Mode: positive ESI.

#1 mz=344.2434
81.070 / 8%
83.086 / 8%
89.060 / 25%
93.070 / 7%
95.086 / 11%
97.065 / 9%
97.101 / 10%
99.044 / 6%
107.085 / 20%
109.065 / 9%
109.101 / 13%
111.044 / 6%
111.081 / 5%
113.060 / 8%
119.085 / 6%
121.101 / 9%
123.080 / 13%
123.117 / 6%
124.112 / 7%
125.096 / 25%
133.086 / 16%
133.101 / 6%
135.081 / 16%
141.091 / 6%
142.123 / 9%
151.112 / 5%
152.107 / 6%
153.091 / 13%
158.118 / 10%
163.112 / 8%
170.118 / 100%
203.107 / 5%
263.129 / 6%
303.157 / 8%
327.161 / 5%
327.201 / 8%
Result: Likely formula C18H33NO5 ([M+H]+, ion C18H34NO5+). (p = 0.74). RT = 9.6 min.
Assigned peaks: 81.070 C6H9+; 83.086 C6H11+; 93.070 C7H9+; 95.086 C7H11+; 97.065 C6H9O+; 97.101 C7H13+; 99.044 C5H7O2+; 107.085 C8H11+; 109.065 C7H9O+; 109.101 C8H13+; 111.044 C6H7O2+; 111.081 C7H11O+; 113.060 C6H9O2+; 119.085 C9H11+; 121.101 C9H13+; 123.117 C9H15+; 124.112 C8H14N+; 125.096 C8H13O+; 133.101 C10H13+; 135.081 C9H11O+; 141.091 C8H13O2+; 142.123 C8H16NO+; 151.112 C10H15O+ (loss of C8H19NO4); 152.107 C9H14NO+ (loss of C9H20O4); 153.091 C9H13O2+ (loss of C9H21NO3); 158.118 C8H16NO2+ (loss of C10H18O3); 163.112 C11H15O+ (loss of C7H19NO4); 170.118 C9H16NO2+ (loss of C9H18O3)

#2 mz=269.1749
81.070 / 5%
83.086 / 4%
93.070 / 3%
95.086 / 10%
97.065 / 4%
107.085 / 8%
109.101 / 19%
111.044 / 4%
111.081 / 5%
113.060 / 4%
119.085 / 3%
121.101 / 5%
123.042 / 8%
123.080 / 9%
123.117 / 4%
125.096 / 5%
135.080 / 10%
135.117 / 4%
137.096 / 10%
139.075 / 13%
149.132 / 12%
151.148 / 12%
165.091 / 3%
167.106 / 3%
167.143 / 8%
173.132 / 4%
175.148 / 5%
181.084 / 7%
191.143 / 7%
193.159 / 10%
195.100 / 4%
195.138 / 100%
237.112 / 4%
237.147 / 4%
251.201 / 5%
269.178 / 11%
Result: Likely formula C15H24O4 ([M+H]+, ion C15H25O4+). (p = 0.90). RT = 9.8 min.
Assigned peaks: 81.070 C6H9+ (loss of C9H16O4); 83.086 C6H11+ (loss of C9H14O4); 95.086 C7H11+ (loss of C8H14O4); 107.085 C8H11+ (loss of C7H14O4); 109.101 C8H13+ (loss of C7H12O4); 111.044 C6H7O2+ (loss of C9H18O2); 111.081 C7H11O+ (loss of C8H14O3); 121.101 C9H13+ (loss of C6H12O4); 123.117 C9H15+ (loss of C6H10O4); 125.096 C8H13O+ (loss of C7H12O3); 135.080 C9H11O+ (loss of C6H14O3); 135.117 C10H15+ (loss of C5H10O4); 137.096 C9H13O+ (loss of C6H12O3); 139.075 C8H11O2+ (loss of C7H14O2); 149.132 C11H17+ (loss of C4H8O4); 151.148 C11H19+ (loss of C4H6O4); 167.143 C11H19O+ (loss of C4H6O3); 175.148 C13H19+ (loss of C2H6O4); 191.143 C13H19O+ (loss of C2H6O3); 193.159 C13H21O+ (loss of C2H4O3); 195.138 C12H19O2+ (loss of C3H6O2); 269.178 precursor

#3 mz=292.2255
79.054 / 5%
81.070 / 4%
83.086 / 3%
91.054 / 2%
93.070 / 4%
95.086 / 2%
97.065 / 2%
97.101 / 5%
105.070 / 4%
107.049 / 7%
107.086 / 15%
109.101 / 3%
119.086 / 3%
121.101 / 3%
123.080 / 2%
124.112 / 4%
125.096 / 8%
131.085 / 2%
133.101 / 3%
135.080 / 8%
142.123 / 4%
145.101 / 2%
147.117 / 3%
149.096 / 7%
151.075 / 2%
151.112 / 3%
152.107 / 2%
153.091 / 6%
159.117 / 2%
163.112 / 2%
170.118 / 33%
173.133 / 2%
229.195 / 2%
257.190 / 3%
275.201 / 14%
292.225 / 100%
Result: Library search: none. No confident formula. By mass alone: 173.133 C13H17+, 170.118 C9H16NO2+, 163.112 C11H15O+, 159.117 C12H15+, 152.107 C9H14NO+, 151.112 C10H15O+, 149.096 C10H13O+, 147.117 C11H15+, 145.101 C11H13+, 142.123 C8H16NO+, 135.080 C9H11O+, 133.101 C10H13+, 131.085 C10H11+, 125.096 C8H13O+, 124.112 C8H14N+, 121.101 C9H13+, 119.086 C9H11+, 109.101 C8H13+, 107.086 C8H11+, 107.049 C7H7O+, 105.070 C8H9+, 97.101 C7H13+, 97.065 C6H9O+, 95.086 C7H11+, 93.070 C7H9+, 91.054 C7H7+, 83.086 C6H11+, 81.070 C6H9+, 79.054 C6H7+. RT = 9.9 min

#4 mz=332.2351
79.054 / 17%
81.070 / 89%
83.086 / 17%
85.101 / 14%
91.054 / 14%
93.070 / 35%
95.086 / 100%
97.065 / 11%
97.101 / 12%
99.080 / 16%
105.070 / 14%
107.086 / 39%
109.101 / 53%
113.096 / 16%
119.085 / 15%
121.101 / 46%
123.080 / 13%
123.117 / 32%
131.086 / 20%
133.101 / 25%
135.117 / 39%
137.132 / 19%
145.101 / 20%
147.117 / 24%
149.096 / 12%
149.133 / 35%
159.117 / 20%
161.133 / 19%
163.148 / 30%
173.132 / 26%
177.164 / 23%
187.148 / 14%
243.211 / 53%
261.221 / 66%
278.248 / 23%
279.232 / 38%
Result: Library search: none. No confident formula. By mass alone: 173.132 C13H17+, 163.148 C12H19+, 161.133 C12H17+, 159.117 C12H15+, 149.133 C11H17+, 149.096 C10H13O+, 147.117 C11H15+, 145.101 C11H13+, 137.132 C10H17+, 135.117 C10H15+, 133.101 C10H13+, 131.086 C10H11+, 123.117 C9H15+, 121.101 C9H13+, 119.085 C9H11+, 113.096 C7H13O+, 109.101 C8H13+, 107.086 C8H11+, 105.070 C8H9+, 99.080 C6H11O+, 97.101 C7H13+, 97.065 C6H9O+, 95.086 C7H11+, 93.070 C7H9+, 91.054 C7H7+, 85.101 C6H13+, 83.086 C6H11+, 81.070 C6H9+, 79.054 C6H7+. RT = 10.1 min

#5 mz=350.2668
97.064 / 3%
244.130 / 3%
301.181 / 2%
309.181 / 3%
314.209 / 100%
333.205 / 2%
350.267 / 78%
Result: Best ion formula, uncertain: C19H37NNaO3+. This ion alone may not settle the call. RT = 10.2 min

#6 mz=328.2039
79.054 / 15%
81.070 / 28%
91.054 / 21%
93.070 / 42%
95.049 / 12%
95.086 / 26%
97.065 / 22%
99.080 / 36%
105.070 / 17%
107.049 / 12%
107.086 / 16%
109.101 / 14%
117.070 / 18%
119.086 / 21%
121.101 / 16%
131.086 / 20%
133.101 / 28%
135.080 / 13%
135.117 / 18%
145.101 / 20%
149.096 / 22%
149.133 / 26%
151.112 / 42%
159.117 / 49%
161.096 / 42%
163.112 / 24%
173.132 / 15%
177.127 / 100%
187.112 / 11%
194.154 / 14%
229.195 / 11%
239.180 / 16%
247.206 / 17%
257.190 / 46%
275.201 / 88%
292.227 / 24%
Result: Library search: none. Ranked ion formulas (unconfirmed): C18H31ClNO2+, score 0.10. Precursor loses HCl to 292.227. By mass alone: 173.132 C13H17+, 163.112 C11H15O+, 159.117 C12H15+, 151.112 C10H15O+, 149.133 C11H17+, 149.096 C10H13O+, 145.101 C11H13+, 135.117 C10H15+, 135.080 C9H11O+, 133.101 C10H13+, 131.086 C10H11+, 121.101 C9H13+, 119.086 C9H11+, 117.070 C9H9+, 109.101 C8H13+, 107.086 C8H11+, 107.049 C7H7O+, 105.070 C8H9+, 99.080 C6H11O+, 97.065 C6H9O+, 95.086 C7H11+, 95.049 C6H7O+, 93.070 C7H9+, 91.054 C7H7+, 81.070 C6H9+, 79.054 C6H7+. Possible markers: 91.054 (benzyl or tropylium). RT = 10.2 min

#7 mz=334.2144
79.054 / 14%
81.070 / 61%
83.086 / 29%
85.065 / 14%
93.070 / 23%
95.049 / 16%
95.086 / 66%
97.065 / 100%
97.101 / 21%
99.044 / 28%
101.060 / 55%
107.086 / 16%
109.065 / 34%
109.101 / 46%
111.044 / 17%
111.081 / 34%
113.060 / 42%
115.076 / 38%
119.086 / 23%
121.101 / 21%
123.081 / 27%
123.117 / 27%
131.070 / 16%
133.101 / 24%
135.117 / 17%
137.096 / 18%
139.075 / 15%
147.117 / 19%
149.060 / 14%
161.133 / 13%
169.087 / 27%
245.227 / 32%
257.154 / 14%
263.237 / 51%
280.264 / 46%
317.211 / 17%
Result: Best ion formula, uncertain: C18H33KNO2+. This ion alone may not settle the call. (p = 0.84). RT = 10.3 min.
Assigned peaks: 79.054 C6H7+; 81.070 C6H9+; 83.086 C6H11+; 85.065 C5H9O+; 93.070 C7H9+; 95.049 C6H7O+; 95.086 C7H11+; 97.065 C6H9O+; 97.101 C7H13+; 99.044 C5H7O2+; 101.060 C5H9O2+; 107.086 C8H11+; 109.065 C7H9O+; 109.101 C8H13+; 111.044 C6H7O2+; 111.081 C7H11O+; 113.060 C6H9O2+; 115.076 C6H11O2+; 119.086 C9H11+; 121.101 C9H13+; 123.117 C9H15+; 133.101 C10H13+; 135.117 C10H15+ (loss of C8H18KNO2); 137.096 C9H13O+ (loss of C9H20KNO); 139.075 C8H11O2+ (loss of C10H22KN); 147.117 C11H15+ (loss of C7H18KNO2); 161.133 C12H17+ (loss of C6H16KNO2); 245.227 C18H29+ (loss of H4KNO2); 257.154 C15H24KN+•; 263.237 C18H31O+ (loss of H2KNO)

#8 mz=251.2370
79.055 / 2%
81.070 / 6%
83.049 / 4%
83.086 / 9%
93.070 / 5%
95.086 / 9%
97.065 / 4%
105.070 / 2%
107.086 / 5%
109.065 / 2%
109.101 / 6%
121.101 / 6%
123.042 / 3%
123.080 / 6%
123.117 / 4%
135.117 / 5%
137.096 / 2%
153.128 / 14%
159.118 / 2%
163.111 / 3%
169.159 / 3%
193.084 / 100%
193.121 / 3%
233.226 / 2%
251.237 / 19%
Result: Best ion formula, uncertain: C17H31O+. This spectrum alone may not be enough to confirm it. RT = 10.3 min

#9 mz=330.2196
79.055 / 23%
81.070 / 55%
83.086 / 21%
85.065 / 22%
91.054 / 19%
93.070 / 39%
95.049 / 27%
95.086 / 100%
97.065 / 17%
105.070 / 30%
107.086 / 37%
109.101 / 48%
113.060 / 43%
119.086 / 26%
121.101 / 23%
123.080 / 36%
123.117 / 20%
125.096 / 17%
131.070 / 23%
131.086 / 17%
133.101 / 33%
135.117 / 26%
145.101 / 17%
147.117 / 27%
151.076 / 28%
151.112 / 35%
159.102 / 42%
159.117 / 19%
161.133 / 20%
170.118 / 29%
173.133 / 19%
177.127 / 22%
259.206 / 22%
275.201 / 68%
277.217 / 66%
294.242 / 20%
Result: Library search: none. Ranked ion formulas (unconfirmed): C17H33NO3P+, score 0.23. Precursor loses HCl to 294.242. By mass alone: 173.133 C13H17+, 170.118 C9H16NO2+, 161.133 C12H17+, 159.117 C12H15+, 151.112 C10H15O+, 151.076 C9H11O2+, 147.117 C11H15+, 145.101 C11H13+, 135.117 C10H15+, 133.101 C10H13+, 131.086 C10H11+, 125.096 C8H13O+, 123.117 C9H15+, 121.101 C9H13+, 119.086 C9H11+, 113.060 C6H9O2+, 109.101 C8H13+, 107.086 C8H11+, 105.070 C8H9+, 97.065 C6H9O+, 95.086 C7H11+, 95.049 C6H7O+, 93.070 C7H9+, 91.054 C7H7+, 85.065 C5H9O+, 83.086 C6H11+, 81.070 C6H9+, 79.055 C6H7+. Possible markers: 91.054 (benzyl or tropylium). RT = 10.3 min

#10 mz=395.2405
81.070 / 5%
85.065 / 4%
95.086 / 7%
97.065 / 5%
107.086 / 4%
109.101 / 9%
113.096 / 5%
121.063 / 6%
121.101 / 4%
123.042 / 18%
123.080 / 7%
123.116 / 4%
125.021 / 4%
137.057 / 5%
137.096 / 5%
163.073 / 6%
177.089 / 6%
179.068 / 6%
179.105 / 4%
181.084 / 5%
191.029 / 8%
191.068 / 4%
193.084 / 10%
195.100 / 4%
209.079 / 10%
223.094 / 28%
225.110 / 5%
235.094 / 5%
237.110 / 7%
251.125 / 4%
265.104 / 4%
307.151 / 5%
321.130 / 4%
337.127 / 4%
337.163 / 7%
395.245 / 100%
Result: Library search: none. Ranked ion formulas (unconfirmed): C20H36NaO6+, score 0.15. By mass alone: 137.096 C9H13O+, 121.101 C9H13+, 113.096 C7H13O+, 109.101 C8H13+, 107.086 C8H11+, 97.065 C6H9O+, 95.086 C7H11+, 85.065 C5H9O+, 81.070 C6H9+. RT = 10.8 min

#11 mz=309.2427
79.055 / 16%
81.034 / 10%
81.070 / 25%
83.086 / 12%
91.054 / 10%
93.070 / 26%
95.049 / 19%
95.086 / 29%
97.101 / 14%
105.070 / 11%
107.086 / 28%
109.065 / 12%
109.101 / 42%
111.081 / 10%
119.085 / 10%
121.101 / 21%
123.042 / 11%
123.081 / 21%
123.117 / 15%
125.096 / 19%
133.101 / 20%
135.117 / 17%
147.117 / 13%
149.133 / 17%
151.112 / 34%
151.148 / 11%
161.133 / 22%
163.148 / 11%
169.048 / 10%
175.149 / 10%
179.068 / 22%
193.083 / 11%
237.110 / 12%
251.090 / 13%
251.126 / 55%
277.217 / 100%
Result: Tentatively the lipid FA 18:3;O methyl ester (C19H32O3, [M+H]+). (p = 0.68). RT = 11.0 min.
Assigned peaks: 79.055 C6H7+; 81.034 C5H5O+; 81.070 C6H9+; 83.086 C6H11+; 91.054 C7H7+; 93.070 C7H9+; 95.049 C6H7O+; 95.086 C7H11+; 97.101 C7H13+; 105.070 C8H9+; 107.086 C8H11+; 109.065 C7H9O+; 109.101 C8H13+; 111.081 C7H11O+ (loss of C12H22O2); 119.085 C9H11+ (loss of C10H22O3); 121.101 C9H13+ (loss of C10H20O3); 123.117 C9H15+ (loss of C10H18O3); 125.096 C8H13O+ (loss of C11H20O2); 133.101 C10H13+ (loss of C9H20O3); 135.117 C10H15+ (loss of C9H18O3); 147.117 C11H15+ (loss of C8H18O3); 149.133 C11H17+ (loss of C8H16O3); 151.112 C10H15O+ (loss of C9H18O2); 151.148 C11H19+ (loss of C8H14O3); 161.133 C12H17+ (loss of C7H16O3); 163.148 C12H19+ (loss of C7H14O3); 175.149 C13H19+ (loss of C6H14O3); 277.217 C18H29O2+ (loss of CH4O)

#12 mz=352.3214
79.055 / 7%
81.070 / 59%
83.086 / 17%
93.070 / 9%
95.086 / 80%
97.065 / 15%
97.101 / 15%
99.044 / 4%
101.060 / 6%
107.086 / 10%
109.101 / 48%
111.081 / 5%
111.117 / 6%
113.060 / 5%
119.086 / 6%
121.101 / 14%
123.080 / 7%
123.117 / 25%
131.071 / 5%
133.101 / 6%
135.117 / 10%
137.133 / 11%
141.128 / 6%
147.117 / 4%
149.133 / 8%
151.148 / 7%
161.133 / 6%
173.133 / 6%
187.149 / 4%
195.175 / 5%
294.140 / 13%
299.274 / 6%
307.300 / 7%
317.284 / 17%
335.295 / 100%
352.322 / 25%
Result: Tentatively the lipid FA 22:3 (C22H38O2, [M+NH4]+). (p = 0.55). RT = 11.0 min.
Assigned peaks: 79.055 C6H7+; 81.070 C6H9+; 83.086 C6H11+; 93.070 C7H9+; 95.086 C7H11+; 97.065 C6H9O+; 97.101 C7H13+; 99.044 C5H7O2+; 101.060 C5H9O2+; 107.086 C8H11+; 109.101 C8H13+; 111.081 C7H11O+; 111.117 C8H15+; 113.060 C6H9O2+; 119.086 C9H11+; 121.101 C9H13+; 123.117 C9H15+; 133.101 C10H13+; 135.117 C10H15+; 137.133 C10H17+; 141.128 C9H17O+; 147.117 C11H15+; 149.133 C11H17+; 151.148 C11H19+; 161.133 C12H17+ (loss of C10H25NO2); 173.133 C13H17+ (loss of C9H25NO2); 187.149 C14H19+ (loss of C8H23NO2); 195.175 C13H23O+ (loss of C9H19NO); 299.274 C22H35+ (loss of 2 H2O + NH3); 307.300 C21H39O+ (loss of CH3NO); 317.284 C22H37O+ (loss of H2O + NH3); 335.295 C22H39O2+ (loss of NH3); 352.322 precursor

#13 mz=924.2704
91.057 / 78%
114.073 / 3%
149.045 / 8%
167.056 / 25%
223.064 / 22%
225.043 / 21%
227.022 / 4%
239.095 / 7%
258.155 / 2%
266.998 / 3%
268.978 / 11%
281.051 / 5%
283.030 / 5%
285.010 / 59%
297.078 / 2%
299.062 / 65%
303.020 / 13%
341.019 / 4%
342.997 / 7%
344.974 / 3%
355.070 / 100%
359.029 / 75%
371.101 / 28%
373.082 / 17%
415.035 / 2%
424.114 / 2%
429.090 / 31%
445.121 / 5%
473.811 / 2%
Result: Reads as siloxane background ion. (p = 0.95). RT = 11.2 min

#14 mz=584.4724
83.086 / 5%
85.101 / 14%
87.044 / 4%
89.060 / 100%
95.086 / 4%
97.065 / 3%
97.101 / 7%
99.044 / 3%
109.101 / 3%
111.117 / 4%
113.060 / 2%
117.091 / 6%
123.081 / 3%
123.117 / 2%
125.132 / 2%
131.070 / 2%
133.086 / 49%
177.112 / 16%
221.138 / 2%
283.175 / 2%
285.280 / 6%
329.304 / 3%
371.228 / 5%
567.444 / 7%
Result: Tentatively CCCCCCCCCCCCCCOCCOCCOCCOCCOCCOCCOCCOCCO or a related isomer (C30H62O9, [M+NH4]+). (p = 0.65). RT = 11.3 min.
Structure candidates for C30H62O9 [M+NH4]+, most likely first: 0.65 CCCCCCCCCCCCCCOCCOCCOCCOCCOCCOCCOCCOCCO; 0.35 something else
Assigned peaks: 83.086 C6H11+; 85.101 C6H13+; 89.060 C4H9O2+; 97.101 C7H13+; 111.117 C8H15+; 117.091 C6H13O2+; 133.086 C6H13O3+; 177.112 C8H17O4+; 285.280 C18H37O2+; 371.228 C16H35O9+

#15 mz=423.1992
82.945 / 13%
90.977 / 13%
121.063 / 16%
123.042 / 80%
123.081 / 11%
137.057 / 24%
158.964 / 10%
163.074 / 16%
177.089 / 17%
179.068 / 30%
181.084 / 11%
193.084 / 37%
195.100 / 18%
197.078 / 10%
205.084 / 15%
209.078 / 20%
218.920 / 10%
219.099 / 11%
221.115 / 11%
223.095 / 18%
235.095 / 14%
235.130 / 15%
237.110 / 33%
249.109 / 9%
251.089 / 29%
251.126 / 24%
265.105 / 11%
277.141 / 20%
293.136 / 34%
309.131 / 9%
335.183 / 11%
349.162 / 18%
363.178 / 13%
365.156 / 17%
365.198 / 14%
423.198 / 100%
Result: Likely formula C20H32O8 ([M+Na]+, ion C20H32NaO8+). (p = 0.84). RT = 12.4 min.
Assigned peaks: 121.063 C6H10NaO+; 123.042 C5H8NaO2+; 137.057 C6H10NaO2+; 163.074 C8H12NaO2+; 177.089 C9H14NaO2+; 179.068 C8H12NaO3+; 181.084 C8H14NaO3+; 193.084 C9H14NaO3+; 195.100 C9H16NaO3+; 197.078 C8H14NaO4+; 205.084 C10H14NaO3+; 209.078 C9H14NaO4+; 219.099 C11H16NaO3+; 221.115 C11H18NaO3+; 223.095 C10H16NaO4+; 235.095 C11H16NaO4+ (loss of C9H16O4); 235.130 C12H20NaO3+ (loss of C8H12O5); 237.110 C11H18NaO4+ (loss of C9H14O4); 249.109 C12H18NaO4+ (loss of C8H14O4); 251.089 C11H16NaO5+ (loss of C9H16O3); 251.126 C12H20NaO4+ (loss of C8H12O4); 265.105 C12H18NaO5+ (loss of C8H14O3); 277.141 C14H22NaO4+ (loss of C6H10O4); 293.136 C14H22NaO5+ (loss of C6H10O3); 309.131 C14H22NaO6+ (loss of C6H10O2); 335.183 C17H28NaO5+ (loss of C3H4O3); 349.162 C17H26NaO6+ (loss of C3H6O2); 363.178 C18H28NaO6+ (loss of C2H4O2); 423.198 precursor

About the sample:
Source given for the study: environmental samples
Mass spectrometer: Q Exactive
Run details: extract: PPL solid-phase extraction, methanol eluate; material: seawater dissolved organic matter extract
Project: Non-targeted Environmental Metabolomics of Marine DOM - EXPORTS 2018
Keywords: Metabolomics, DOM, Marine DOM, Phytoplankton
